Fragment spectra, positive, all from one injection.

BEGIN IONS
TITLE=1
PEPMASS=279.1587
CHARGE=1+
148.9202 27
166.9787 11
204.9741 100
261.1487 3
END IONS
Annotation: Ion formula C16H23O4+; adduct and structure open. This scan alone may not settle the call. Some main peaks are unassigned, so the spectrum may be mixed. RT = 11.6 min

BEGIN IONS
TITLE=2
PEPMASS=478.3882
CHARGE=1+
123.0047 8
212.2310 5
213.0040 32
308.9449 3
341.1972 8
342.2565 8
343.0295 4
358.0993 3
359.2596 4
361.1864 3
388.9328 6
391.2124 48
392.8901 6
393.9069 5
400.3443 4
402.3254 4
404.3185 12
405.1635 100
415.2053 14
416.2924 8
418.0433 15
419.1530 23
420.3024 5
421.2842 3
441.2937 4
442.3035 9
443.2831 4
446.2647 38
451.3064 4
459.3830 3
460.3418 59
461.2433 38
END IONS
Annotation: Ion formula probably C29H52NO4+. This scan alone may not settle the call. Some main peaks are unassigned, so the spectrum may be mixed. RT = 11.7 min

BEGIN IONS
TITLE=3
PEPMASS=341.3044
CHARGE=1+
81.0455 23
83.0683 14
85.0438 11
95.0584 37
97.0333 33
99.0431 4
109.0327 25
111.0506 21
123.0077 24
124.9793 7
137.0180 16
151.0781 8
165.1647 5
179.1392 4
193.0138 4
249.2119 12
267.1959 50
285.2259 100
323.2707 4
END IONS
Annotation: Ion formula C21H41O3+; adduct and structure open. This scan alone may not settle the call. Some main peaks are unassigned, so the spectrum may be mixed. RT = 11.7 min

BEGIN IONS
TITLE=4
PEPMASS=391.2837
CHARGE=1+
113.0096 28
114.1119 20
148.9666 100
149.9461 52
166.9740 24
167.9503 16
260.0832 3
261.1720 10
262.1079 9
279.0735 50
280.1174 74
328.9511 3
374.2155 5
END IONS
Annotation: Ion formula probably C24H39O4+. This scan alone may not settle the call. Some main peaks are unassigned, so the spectrum may be mixed. RT = 11.8 min

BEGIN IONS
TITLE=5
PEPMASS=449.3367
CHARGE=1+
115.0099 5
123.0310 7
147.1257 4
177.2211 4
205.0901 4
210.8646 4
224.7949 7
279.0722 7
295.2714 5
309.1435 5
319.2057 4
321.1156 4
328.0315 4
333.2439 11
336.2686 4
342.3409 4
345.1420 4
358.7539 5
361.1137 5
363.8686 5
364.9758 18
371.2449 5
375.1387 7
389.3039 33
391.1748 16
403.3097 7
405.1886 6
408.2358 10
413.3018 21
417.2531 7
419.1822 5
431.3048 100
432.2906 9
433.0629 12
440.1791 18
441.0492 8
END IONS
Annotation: Ion formula probably C26H45N2O4+. This scan alone may not settle the call. RT = 11.8 min

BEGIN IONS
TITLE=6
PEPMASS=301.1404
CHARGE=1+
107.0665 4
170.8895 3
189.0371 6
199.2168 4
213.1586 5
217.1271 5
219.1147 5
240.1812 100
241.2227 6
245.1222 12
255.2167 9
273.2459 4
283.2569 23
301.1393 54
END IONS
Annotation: Ion formula probably C16H22NaO4+. This scan alone may not settle the call. RT = 11.9 min

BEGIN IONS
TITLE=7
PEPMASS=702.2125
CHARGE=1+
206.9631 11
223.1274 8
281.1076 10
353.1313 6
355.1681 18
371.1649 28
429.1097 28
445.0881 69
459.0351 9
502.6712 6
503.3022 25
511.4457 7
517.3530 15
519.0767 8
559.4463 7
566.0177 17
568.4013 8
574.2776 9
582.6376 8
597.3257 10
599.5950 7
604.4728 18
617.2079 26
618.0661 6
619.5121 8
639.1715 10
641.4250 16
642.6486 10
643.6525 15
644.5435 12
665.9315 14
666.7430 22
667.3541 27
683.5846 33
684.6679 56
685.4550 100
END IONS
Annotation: Reads as siloxane background ion. This scan alone may not settle the call. Confidence 0.93. RT = 11.9 min

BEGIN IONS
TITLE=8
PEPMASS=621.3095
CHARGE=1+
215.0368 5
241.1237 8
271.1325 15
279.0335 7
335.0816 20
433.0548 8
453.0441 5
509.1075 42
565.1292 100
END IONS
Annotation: Ion formula C33H51O7P2+; adduct and structure open. This scan alone may not settle the call. Some main peaks are unassigned, so the spectrum may be mixed. RT = 12.1 min

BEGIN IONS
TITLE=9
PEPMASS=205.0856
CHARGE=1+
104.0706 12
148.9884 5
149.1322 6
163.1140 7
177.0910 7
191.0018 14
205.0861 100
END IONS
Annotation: Ion formula probably C12H13O3+. This scan alone may not settle the call. RT = 12.1 min

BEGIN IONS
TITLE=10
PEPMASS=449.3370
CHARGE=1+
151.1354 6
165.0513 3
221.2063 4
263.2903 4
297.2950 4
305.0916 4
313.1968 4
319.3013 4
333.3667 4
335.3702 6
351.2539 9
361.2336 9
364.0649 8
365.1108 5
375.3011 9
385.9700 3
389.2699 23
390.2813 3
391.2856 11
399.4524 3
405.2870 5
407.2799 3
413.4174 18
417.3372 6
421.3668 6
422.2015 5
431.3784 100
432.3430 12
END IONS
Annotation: Ion formula probably C26H45N2O4+. This scan alone may not settle the call. Some main peaks are unassigned, so the spectrum may be mixed. RT = 12.2 min

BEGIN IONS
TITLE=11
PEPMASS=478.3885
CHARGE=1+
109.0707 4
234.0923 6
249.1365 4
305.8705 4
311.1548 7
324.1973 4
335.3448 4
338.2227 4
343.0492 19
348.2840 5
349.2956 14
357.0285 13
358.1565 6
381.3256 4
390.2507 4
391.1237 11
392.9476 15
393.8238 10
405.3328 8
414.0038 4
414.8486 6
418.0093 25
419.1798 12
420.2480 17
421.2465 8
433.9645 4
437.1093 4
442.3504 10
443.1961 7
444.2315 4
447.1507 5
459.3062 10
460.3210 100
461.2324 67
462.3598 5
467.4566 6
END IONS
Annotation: Ion formula probably C29H52NO4+. This scan alone may not settle the call. Some main peaks are unassigned, so the spectrum may be mixed. RT = 12.3 min

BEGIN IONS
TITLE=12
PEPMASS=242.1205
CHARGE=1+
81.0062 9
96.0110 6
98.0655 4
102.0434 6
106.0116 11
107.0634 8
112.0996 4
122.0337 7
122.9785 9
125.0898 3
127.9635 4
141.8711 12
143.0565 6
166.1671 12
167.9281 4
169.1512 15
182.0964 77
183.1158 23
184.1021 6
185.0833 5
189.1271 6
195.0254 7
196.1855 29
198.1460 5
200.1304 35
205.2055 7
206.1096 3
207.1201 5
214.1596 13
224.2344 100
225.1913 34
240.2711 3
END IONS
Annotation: Ion formula probably C12H20NO2S+. This scan alone may not settle the call. Some main peaks are unassigned, so the spectrum may be mixed. RT = 12.4 min

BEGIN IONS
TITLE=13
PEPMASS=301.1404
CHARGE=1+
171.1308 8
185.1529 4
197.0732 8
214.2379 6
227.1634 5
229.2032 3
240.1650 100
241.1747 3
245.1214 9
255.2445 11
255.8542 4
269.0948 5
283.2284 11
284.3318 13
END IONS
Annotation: Ion formula probably C16H22NaO4+. This scan alone may not settle the call. RT = 12.8 min

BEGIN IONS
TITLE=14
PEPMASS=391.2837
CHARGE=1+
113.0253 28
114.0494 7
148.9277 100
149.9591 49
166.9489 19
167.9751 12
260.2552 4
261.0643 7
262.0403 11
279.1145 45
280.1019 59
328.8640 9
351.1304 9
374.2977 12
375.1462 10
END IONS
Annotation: Ion formula probably C24H39O4+. This scan alone may not settle the call. Some main peaks are unassigned, so the spectrum may be mixed. RT = 12.9 min

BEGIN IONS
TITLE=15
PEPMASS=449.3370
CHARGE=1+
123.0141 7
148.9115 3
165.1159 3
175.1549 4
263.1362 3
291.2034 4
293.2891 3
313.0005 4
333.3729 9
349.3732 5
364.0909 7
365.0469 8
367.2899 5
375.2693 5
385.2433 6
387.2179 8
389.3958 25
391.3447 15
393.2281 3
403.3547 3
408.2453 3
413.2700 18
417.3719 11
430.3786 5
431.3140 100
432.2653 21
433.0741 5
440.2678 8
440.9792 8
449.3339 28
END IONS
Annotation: Ion formula probably C26H45N2O4+. This scan alone may not settle the call. Some main peaks are unassigned, so the spectrum may be mixed. RT = 12.9 min

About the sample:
Source: Homo sapiens
Mass spectrometer: LTQ Velos ETD
Clinical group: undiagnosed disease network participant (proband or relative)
Material: blood plasma
Method: LC-MS/MS lipidomics, positive mode
Study: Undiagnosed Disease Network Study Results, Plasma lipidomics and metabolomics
